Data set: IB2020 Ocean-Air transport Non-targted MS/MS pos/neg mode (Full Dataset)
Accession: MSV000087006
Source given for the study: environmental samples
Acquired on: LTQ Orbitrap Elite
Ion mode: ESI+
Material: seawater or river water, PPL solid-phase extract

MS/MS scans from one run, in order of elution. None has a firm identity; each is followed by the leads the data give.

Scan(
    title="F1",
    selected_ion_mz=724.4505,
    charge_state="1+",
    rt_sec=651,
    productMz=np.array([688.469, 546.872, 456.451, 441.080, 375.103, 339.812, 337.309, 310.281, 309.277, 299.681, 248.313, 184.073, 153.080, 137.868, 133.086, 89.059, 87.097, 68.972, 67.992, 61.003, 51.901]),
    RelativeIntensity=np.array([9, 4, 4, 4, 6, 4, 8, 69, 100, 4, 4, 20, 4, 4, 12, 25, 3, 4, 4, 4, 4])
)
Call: Ranked ion formulas (unconfirmed): C39H63N3NaO8+ 0.12. Low-mass fragments fit 89.059 C4H9O2+. Possible markers: 89.059 (polyethylene glycol unit).

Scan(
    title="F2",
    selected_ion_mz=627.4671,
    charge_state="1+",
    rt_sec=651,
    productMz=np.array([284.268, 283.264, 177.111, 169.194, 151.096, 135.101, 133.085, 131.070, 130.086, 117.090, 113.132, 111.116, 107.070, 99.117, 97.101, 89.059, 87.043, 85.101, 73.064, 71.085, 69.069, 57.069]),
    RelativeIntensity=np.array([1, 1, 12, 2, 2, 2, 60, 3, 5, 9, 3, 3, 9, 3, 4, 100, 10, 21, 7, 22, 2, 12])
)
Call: Tentatively CCCCCCCCCCCCOCCOCCOCCOCCOCCOCCOCCOCCOCCOCCO or a related isomer (C32H66O11, [M+H]+).
Possible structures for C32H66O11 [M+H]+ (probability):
  CCCCCCCCCCCCOCCOCCOCCOCCOCCOCCOCCOCCOCCOCCO 33%
  other 67%
Peak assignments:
  57.069 = C4H9+
  71.085 = C5H11+
  73.064 = C4H9O+
  85.101 = C6H13+
  87.043 = C4H7O2+
  89.059 = C4H9O2+
  107.070 = C4H11O3+
  117.090 = C6H13O2+
  177.111 = C8H17O4+

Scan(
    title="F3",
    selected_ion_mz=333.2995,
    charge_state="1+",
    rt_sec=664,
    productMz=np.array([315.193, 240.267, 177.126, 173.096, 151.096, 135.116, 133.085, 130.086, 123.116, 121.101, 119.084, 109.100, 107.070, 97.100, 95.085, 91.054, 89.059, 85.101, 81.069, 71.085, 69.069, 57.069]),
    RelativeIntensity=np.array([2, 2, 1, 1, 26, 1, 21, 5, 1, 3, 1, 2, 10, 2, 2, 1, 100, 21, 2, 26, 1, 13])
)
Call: Tentatively 2-[2-(2-tridecoxyethoxy)ethoxy]ethanol, CCCCCCCCCCCCCOCCOCCOCCO or a related isomer (C19H40O4, [M+H]+). Likely class: Organooxygen compounds.
Possible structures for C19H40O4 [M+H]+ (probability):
  2-[2-(2-tridecoxyethoxy)ethoxy]ethanol, CCCCCCCCCCCCCOCCOCCOCCO 63%
  2-[2-[2-(11-methyldodecoxy)ethoxy]ethoxy]ethanol, CC(C)CCCCCCCCCCOCCOCCOCCO 4%
  other 33%
Peak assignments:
  57.069 = C4H9+
  71.085 = C5H11+
  85.101 = C6H13+
  107.070 = C4H11O3+
  151.096 = C6H15O4+

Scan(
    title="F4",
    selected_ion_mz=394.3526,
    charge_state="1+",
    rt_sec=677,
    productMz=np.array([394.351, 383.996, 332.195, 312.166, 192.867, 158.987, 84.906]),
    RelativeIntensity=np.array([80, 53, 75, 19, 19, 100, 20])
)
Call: Ion formula probably C21H48NO5+. Another ion of the same compound would help confirm this.

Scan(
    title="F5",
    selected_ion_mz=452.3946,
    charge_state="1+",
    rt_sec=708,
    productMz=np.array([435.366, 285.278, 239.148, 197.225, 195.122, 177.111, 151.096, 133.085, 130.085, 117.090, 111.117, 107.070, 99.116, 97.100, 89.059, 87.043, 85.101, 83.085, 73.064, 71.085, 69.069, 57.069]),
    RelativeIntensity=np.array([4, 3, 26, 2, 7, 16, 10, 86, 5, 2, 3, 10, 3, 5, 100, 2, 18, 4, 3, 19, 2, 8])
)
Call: Likely CCCCCCCCCCCCCCOCCOCCOCCOCCOCCO or a close isomer (C24H50O6, [M+NH4]+). Likely class: Organooxygen compounds.
Possible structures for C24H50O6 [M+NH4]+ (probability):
  CCCCCCCCCCCCCCOCCOCCOCCOCCOCCO 73%
  other 27%
Peak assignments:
  57.069 = C4H9+
  71.085 = C5H11+
  85.101 = C6H13+
  97.100 = C7H13+
  107.070 = C4H11O3+
  151.096 = C6H15O4+
  195.122 = C8H19O5+
  239.148 = C10H23O6+

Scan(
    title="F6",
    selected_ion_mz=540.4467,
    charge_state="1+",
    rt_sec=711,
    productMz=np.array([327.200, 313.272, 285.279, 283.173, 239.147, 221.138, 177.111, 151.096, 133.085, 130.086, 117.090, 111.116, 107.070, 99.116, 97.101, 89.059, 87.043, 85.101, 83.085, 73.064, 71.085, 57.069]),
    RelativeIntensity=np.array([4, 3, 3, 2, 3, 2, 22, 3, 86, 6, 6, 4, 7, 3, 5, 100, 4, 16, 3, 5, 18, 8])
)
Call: Tentatively CCCCCCCCCCCCCCOCCOCCOCCOCCOCCOCCOCCO or a related isomer (C28H58O8, [M+NH4]+). Likely class: Organooxygen compounds.
Possible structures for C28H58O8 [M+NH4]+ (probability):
  CCCCCCCCCCCCCCOCCOCCOCCOCCOCCOCCOCCO 33%
  other 67%
Peak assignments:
  57.069 = C4H9+
  71.085 = C5H11+
  73.064 = C4H9O+
  85.101 = C6H13+
  87.043 = C4H7O2+
  97.101 = C7H13+
  107.070 = C4H11O3+
  111.116 = C8H15+
  117.090 = C6H13O2+
  327.200 = C14H31O8+

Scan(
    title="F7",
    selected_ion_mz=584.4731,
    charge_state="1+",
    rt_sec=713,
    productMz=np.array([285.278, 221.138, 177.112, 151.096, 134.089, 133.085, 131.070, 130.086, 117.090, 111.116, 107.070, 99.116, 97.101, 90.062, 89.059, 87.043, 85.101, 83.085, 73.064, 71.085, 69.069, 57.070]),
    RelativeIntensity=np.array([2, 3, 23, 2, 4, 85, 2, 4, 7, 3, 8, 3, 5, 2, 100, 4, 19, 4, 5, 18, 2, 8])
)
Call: Tentatively CCCCCCCCCCCCCCOCCOCCOCCOCCOCCOCCOCCOCCO or a related isomer (C30H62O9, [M+NH4]+). Likely class: Organooxygen compounds.
Possible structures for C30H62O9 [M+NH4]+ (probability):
  CCCCCCCCCCCCCCOCCOCCOCCOCCOCCOCCOCCOCCO 35%
  other 65%
Peak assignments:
  57.070 = C4H9+
  71.085 = C5H11+
  73.064 = C4H9O+
  83.085 = C6H11+
  85.101 = C6H13+
  87.043 = C4H7O2+
  89.059 = C4H9O2+
  97.101 = C7H13+
  107.070 = C4H11O3+
  117.090 = C6H13O2+
  177.112 = C8H17O4+

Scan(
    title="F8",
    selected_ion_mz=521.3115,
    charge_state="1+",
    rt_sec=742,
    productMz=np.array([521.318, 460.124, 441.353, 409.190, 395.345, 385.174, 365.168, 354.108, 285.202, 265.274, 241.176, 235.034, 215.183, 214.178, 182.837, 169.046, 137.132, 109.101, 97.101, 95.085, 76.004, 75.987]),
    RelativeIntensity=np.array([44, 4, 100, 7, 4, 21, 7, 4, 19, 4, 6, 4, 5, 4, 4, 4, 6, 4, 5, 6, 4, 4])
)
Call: Losses from the precursor: SO3 to 441.353. Low-mass fragments fit 97.101 C7H13+, 95.085 C7H11+.

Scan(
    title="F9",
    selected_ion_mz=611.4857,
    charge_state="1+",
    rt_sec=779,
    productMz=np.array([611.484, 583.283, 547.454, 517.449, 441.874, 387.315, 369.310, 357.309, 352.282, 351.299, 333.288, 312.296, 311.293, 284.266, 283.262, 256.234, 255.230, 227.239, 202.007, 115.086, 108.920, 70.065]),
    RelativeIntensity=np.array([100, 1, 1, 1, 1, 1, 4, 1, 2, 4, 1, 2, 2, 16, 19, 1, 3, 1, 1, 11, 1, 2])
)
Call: Low-mass fragments fit 115.086 C5H11N2O+, 70.065 C4H8N+.
